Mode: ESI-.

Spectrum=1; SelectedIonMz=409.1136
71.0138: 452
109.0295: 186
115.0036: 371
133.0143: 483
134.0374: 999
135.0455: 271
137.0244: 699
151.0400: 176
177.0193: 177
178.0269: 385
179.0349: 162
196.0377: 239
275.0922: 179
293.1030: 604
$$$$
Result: Best ion formula, uncertain: C19H21O10-. Confidence 0.83. CE 27.5.
Peaks: 71.0138 C3H3O2-; 109.0295 C6H5O2-; 115.0036 C4H3O4-; 133.0143 C4H5O5-; 134.0374 C8H6O2-•; 135.0455 C8H7O2-; 137.0244 C7H5O3-; 151.0400 C8H7O3-; 177.0193 C9H5O4-; 178.0269 C9H6O4-•; 179.0349 C9H7O4-; 196.0377 C9H8O5-•; 293.1030 C15H17O6-

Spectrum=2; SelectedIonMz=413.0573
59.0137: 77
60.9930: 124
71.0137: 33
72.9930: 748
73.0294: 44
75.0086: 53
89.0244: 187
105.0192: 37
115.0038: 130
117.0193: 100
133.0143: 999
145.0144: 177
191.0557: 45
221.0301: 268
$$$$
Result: Low-mass fragments fit 145.0144 C5H5O5-, 115.0038 C4H3O4-, 89.0244 C3H5O3-, 75.0086 C2H3O3-, 72.9930 C2HO3-, 59.0137 C2H3O2-. Possible markers: 89.0244 (lactate). CE 27.5.

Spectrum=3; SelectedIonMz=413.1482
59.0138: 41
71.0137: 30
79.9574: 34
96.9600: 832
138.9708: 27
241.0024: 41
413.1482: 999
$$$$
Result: C16H29O10S-; most likely C16H30O10S as [M-H]-. No structure assigned. Confidence 0.77. CE 27.5.
Peaks: 59.0138 C2H3O2-; 96.9600 HO4S-; 241.0024 C6H9O8S-; 413.1482 C16H29O10S- (precursor)

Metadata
Organism listed for the study: Solanum nigrum
Instrument: Q Exactive
Study: Reference metabolome of Solanum nigrum, several tissues, redundant spectra removed
